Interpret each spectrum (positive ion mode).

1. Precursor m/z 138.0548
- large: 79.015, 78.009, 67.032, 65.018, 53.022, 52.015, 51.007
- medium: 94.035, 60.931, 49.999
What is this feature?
The ion is C7H8NO2+. Much of the strong signal is not assigned to this ion. RT 0.3 min.

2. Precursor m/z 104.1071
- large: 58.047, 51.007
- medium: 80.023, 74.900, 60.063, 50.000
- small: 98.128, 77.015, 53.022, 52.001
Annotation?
Best ion formula, uncertain: C5H14NO+. Much of the strong signal is not assigned to this ion. RT 0.3 min.

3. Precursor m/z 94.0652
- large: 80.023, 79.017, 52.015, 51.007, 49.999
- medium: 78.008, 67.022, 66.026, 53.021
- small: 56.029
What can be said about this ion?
The ion is C6H8N+. Much of the strong signal is not assigned to this ion. RT 0.3 min.

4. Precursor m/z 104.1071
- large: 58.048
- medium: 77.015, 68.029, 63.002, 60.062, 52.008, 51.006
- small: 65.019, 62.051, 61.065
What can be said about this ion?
Best ion formula, uncertain: C5H14NO+. Much of the strong signal is not assigned to this ion. RT 0.3 min.

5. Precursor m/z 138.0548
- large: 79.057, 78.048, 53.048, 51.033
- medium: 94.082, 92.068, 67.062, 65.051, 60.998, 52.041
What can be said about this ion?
The ion is C7H8NO2+. This scan alone may not settle the call. Much of the strong signal is not assigned to this ion. RT 0.3 min.

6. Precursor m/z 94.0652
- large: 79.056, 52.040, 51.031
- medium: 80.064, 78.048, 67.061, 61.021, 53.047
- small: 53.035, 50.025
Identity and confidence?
The ion is C6H8N+. This scan alone may not settle the call. Much of the strong signal is not assigned to this ion. RT 0.3 min.

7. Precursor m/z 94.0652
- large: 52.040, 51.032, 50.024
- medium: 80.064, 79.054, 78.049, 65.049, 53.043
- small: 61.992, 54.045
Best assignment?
Best ion formula, uncertain: C6H8N+. This scan alone may not settle the call. Much of the strong signal is not assigned to this ion. RT 0.3 min.

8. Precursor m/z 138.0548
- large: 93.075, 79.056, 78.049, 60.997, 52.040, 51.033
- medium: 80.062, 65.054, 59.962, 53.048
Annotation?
The ion is C7H8NO2+. This scan alone may not settle the call. Much of the strong signal is not assigned to this ion. RT 0.3 min.

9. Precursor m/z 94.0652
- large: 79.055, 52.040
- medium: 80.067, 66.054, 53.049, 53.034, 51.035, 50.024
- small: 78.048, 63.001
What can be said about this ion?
The ion is C6H8N+. This scan alone may not settle the call. Much of the strong signal is not assigned to this ion. RT 0.3 min.

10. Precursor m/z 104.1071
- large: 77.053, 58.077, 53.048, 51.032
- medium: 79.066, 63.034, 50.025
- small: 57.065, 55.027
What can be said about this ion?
Best ion formula, uncertain: C5H14NO+. This scan alone may not settle the call. Much of the strong signal is not assigned to this ion. RT 0.3 min.

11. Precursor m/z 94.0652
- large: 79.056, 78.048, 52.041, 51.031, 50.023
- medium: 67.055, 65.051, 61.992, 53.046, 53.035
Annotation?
The ion is C6H8N+. This scan alone may not settle the call. Much of the strong signal is not assigned to this ion. RT 0.3 min.

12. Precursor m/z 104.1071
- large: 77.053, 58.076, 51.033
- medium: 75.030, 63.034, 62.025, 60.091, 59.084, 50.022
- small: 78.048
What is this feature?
Best ion formula, uncertain: C5H14NO+. This scan alone may not settle the call. RT 0.4 min.

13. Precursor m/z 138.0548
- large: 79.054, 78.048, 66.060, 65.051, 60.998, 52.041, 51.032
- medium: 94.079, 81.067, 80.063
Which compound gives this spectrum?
The ion is C7H8NO2+. This scan alone may not settle the call. RT 0.4 min.

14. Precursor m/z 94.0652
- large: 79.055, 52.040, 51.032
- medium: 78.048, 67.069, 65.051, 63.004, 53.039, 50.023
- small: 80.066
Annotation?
The ion is C6H8N+. This scan alone may not settle the call. Much of the strong signal is not assigned to this ion. RT 0.4 min.

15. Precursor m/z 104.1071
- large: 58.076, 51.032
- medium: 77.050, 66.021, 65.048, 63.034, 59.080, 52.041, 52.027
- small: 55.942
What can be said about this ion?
The ion is C5H14NO+. Class: Organonitrogen compounds. This scan alone may not settle the call. RT 0.4 min.

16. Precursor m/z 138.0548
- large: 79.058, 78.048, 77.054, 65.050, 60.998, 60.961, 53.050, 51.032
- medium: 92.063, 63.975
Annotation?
The ion is C7H8NO2+. This scan alone may not settle the call. Much of the strong signal is not assigned to this ion. RT 0.4 min.

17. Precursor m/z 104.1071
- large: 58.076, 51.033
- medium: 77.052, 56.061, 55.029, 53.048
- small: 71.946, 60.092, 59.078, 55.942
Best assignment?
The ion is C5H14NO+. Class: Organonitrogen compounds. This scan alone may not settle the call. RT 0.4 min.

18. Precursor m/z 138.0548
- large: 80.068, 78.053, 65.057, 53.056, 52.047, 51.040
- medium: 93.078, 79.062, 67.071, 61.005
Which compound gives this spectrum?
The ion is C7H8NO2+. This scan alone may not settle the call. Much of the strong signal is not assigned to this ion. RT 0.4 min.

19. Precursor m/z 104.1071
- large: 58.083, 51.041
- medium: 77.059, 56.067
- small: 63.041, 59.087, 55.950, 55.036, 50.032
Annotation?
The ion is C5H14NO+. This scan alone may not settle the call. Much of the strong signal is not assigned to this ion. RT 0.4 min.

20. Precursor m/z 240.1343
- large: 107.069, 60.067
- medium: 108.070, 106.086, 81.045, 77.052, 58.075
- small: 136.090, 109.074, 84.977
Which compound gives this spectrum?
By mass alone: 107.069 C4H11O3+, 106.086 C4H12NO2+, 81.045 C4H5N2+. No formula scored well. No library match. RT 0.4 min.

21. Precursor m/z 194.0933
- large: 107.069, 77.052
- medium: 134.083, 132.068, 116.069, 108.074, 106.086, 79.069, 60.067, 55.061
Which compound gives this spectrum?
By mass alone: 116.069 C5H10NO2+, 106.086 C4H12NO2+. No formula scored well. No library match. RT 0.4 min.

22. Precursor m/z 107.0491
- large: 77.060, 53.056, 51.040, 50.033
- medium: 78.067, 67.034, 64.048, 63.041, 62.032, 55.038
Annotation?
Best ion formula, uncertain: C7H7O+. Much of the strong signal is not assigned to this ion. RT 0.4 min.

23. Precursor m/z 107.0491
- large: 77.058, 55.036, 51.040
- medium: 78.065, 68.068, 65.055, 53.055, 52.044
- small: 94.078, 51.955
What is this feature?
Best ion formula, uncertain: C7H7O+. Much of the strong signal is not assigned to this ion. RT 0.5 min.

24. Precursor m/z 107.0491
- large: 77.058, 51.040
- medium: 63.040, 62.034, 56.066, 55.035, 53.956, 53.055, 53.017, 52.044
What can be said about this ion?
Best ion formula, uncertain: C7H7O+. Much of the strong signal is not assigned to this ion. RT 0.5 min.

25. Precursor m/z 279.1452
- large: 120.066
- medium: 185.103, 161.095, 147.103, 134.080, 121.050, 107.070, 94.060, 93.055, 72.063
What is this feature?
By mass alone: 134.080 C5H12NO3+, 120.066 C4H10NO3+, 107.070 C4H11O3+. No formula scored well. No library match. RT 0.5 min.

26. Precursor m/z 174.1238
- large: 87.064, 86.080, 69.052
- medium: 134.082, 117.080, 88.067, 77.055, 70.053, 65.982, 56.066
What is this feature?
Best ion formula, uncertain: C7H16N3O2+. This scan alone may not settle the call. Much of the strong signal is not assigned to this ion. RT 0.5 min.

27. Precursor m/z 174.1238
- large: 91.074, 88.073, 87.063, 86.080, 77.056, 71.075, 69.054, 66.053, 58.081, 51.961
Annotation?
Best ion formula, uncertain: C7H16N3O2+. This scan alone may not settle the call. Much of the strong signal is not assigned to this ion. RT 0.6 min.

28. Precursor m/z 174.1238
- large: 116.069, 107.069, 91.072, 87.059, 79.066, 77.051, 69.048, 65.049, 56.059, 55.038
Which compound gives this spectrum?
Best ion formula, uncertain: C7H16N3O2+. This scan alone may not settle the call. Much of the strong signal is not assigned to this ion. RT 0.6 min.

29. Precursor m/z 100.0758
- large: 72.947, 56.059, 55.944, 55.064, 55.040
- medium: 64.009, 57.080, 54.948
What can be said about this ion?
Best ion formula, uncertain: C5H10NO+. Much of the strong signal is not assigned to this ion. RT 0.6 min.

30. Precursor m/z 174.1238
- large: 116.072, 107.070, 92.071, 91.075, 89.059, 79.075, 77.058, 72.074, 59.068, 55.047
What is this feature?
Best ion formula, uncertain: C7H16N3O2+. This scan alone may not settle the call. RT 0.6 min.

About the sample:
Organism listed for the study: Marine sponges, algae and tunicates
Study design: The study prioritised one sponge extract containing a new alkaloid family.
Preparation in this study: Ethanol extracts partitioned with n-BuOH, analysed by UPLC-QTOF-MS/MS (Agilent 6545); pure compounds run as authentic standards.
This injection: material: marine sponge n-BuOH extract; extract: n-BuOH partition of EtOH extract; method: UPLC-QTOF MS/MS, Agilent 6545
Title: Marine Specimens Lab
